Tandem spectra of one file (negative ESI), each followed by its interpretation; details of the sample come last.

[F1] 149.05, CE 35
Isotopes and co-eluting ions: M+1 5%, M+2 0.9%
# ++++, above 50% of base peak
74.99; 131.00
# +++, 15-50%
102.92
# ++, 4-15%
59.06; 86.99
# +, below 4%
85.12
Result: Ion formula probably C5H9O5-. RT 7.0 min.

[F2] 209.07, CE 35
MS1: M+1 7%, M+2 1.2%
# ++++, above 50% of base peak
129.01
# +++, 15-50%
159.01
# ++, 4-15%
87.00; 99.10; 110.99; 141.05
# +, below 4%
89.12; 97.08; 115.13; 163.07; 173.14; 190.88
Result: Ion formula probably C7H13O7-. This ion alone may not settle the call. RT 6.9 min.

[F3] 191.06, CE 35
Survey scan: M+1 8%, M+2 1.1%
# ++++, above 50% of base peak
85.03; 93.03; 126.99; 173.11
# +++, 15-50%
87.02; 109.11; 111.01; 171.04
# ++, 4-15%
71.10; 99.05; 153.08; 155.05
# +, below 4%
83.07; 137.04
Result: Ion formula probably C7H11O6-. RT 6.8 min.

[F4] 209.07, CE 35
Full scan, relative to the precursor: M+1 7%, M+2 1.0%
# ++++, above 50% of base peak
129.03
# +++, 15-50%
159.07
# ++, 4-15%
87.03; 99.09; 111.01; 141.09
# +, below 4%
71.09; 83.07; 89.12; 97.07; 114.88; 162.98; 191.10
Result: Ion formula probably C7H13O7-. This ion alone may not settle the call. RT 7.0 min.

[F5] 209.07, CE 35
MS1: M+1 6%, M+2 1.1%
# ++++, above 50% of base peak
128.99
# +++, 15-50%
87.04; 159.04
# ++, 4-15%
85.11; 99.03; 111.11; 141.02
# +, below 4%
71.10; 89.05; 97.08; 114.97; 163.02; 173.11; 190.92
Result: Ion formula probably C7H13O7-. This ion alone may not settle the call. RT 7.0 min.

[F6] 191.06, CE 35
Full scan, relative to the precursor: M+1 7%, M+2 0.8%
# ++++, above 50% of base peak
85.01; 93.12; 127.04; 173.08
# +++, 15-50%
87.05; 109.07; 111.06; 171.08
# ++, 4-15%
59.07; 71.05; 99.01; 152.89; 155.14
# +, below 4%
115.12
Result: Ion formula probably C7H11O6-. A better scan would help confirm this. RT 6.9 min.

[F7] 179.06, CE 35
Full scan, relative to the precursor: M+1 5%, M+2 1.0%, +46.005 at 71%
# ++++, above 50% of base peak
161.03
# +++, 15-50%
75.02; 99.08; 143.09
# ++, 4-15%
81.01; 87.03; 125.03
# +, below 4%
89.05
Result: Ion formula probably C6H11O6-. A better scan would help confirm this. RT 6.9 min.

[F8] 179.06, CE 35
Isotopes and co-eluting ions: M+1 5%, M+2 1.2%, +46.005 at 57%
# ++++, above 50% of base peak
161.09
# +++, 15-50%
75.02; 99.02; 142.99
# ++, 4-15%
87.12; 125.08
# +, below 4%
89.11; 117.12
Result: Ion formula probably C6H11O6-. A better scan would help confirm this. RT 6.9 min.

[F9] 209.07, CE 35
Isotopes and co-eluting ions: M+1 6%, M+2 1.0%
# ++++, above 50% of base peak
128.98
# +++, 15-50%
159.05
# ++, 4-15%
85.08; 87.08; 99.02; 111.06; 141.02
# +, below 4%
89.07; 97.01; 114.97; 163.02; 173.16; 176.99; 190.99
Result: Ion formula probably C7H13O7-. This ion alone may not settle the call. Estimated probability 0.61. RT 6.9 min.

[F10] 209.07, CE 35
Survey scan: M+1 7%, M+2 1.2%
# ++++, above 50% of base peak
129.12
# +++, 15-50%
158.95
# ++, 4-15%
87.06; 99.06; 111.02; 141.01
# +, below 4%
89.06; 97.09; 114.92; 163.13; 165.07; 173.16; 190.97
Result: Ion formula probably C7H13O7-. This ion alone may not settle the call. RT 7.0 min.

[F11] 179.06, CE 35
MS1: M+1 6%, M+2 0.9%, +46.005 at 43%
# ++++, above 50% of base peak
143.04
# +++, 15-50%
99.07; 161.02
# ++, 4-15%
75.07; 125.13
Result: Ion formula probably C6H11O6-. A better scan would help confirm this. RT 7.0 min.

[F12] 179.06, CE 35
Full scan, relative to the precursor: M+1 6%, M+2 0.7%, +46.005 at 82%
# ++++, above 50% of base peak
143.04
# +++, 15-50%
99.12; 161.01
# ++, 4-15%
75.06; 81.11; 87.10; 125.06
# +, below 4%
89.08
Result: Ion formula probably C6H11O6-. A better scan would help confirm this. RT 7.0 min.

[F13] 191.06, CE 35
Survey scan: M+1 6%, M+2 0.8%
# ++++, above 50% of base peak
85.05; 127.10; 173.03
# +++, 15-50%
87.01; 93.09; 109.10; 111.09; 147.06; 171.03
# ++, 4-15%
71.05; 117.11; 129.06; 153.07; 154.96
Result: Ion formula probably C7H11O6-. A better scan would help confirm this. RT 6.9 min.

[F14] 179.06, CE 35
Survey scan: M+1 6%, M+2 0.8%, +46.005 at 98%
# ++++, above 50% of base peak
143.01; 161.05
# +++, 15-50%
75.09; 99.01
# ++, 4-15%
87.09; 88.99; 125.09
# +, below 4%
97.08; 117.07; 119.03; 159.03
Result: Ion formula probably C6H11O6-. RT 6.9 min.

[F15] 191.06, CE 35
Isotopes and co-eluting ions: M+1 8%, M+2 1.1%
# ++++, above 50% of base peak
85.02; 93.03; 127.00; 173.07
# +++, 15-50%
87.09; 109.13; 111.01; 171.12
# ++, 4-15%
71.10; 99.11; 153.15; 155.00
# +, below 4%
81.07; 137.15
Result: Ion formula probably C7H11O6-. A better scan would help confirm this. RT 6.8 min.

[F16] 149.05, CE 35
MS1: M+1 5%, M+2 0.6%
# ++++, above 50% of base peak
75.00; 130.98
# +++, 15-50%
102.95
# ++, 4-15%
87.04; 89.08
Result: Ion formula probably C5H9O5-. A better scan would help confirm this. RT 7.1 min.

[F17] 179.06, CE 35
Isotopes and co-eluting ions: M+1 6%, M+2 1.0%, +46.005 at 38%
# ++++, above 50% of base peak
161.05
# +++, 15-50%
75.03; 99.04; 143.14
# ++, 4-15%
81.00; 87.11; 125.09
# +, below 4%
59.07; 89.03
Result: Ion formula probably C6H11O6-. A better scan would help confirm this. RT 6.8 min.

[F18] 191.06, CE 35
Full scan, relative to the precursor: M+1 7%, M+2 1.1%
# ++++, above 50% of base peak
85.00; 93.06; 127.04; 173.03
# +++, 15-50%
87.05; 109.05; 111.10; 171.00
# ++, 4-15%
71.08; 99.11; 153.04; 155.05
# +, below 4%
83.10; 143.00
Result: Ion formula probably C7H11O6-. A better scan would help confirm this. RT 6.8 min.

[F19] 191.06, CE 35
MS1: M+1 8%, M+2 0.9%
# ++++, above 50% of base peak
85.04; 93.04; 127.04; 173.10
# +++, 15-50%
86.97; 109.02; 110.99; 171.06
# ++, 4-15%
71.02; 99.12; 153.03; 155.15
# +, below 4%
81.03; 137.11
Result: Ion formula probably C7H11O6-. A better scan would help confirm this. RT 6.8 min.

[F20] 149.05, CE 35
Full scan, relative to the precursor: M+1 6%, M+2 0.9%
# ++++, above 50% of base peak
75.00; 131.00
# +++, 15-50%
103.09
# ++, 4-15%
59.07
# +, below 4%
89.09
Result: Ion formula probably C5H9O5-. A better scan would help confirm this. RT 7.1 min.

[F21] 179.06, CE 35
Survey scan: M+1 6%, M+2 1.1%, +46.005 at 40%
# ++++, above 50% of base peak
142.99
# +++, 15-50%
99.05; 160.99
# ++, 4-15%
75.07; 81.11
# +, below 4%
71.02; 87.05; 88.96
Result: Ion formula probably C6H11O6-. A better scan would help confirm this. RT 7.0 min.

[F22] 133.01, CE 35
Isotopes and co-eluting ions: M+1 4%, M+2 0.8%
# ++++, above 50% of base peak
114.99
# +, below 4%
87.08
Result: Ion formula probably C4H5O5-. RT 7.1 min.

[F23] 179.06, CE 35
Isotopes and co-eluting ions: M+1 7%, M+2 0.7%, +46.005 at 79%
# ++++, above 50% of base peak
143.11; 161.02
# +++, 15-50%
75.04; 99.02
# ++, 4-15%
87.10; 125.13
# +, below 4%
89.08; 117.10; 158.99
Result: Ion formula probably C6H11O6-. A better scan would help confirm this. RT 6.9 min.

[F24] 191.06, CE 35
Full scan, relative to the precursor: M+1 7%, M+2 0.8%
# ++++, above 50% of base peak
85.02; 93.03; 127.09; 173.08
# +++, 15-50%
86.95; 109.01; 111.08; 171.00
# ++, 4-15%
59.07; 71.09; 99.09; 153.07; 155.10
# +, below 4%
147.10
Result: Ion formula probably C7H11O6-. A better scan would help confirm this. RT 6.9 min.

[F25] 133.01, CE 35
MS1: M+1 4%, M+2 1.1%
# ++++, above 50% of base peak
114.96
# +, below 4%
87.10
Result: Ion formula probably C4H5O5-. A better scan would help confirm this. RT 7.2 min.

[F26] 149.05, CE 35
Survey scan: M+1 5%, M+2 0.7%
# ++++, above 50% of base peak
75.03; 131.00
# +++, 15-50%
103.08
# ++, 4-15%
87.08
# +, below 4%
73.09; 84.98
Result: Ion formula probably C5H9O5-. RT 7.0 min.

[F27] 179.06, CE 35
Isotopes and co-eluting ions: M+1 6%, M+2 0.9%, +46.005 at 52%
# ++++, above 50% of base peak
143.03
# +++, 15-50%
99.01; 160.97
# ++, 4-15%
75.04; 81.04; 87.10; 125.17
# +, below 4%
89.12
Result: Ion formula probably C6H11O6-. A better scan would help confirm this. RT 7.0 min.

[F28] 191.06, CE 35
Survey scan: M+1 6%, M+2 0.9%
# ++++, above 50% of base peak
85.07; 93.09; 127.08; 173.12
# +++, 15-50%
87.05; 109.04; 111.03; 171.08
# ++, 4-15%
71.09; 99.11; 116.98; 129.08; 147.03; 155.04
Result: Ion formula probably C7H11O6-. A better scan would help confirm this. RT 6.9 min.

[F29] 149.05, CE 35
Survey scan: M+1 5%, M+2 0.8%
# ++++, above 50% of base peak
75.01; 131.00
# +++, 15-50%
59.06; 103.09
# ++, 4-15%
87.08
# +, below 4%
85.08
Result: Ion formula probably C5H9O5-. A better scan would help confirm this. RT 7.0 min.

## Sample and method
Listed for the study as a whole: Jatropha curcas, blank sample
MS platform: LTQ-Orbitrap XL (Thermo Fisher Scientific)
Sample: organism: Jatropha curcas; dev stage: stage 1 (female flower-buds); tissue: fruit; isolate: KDRI2022_SE15_JC0001
Study: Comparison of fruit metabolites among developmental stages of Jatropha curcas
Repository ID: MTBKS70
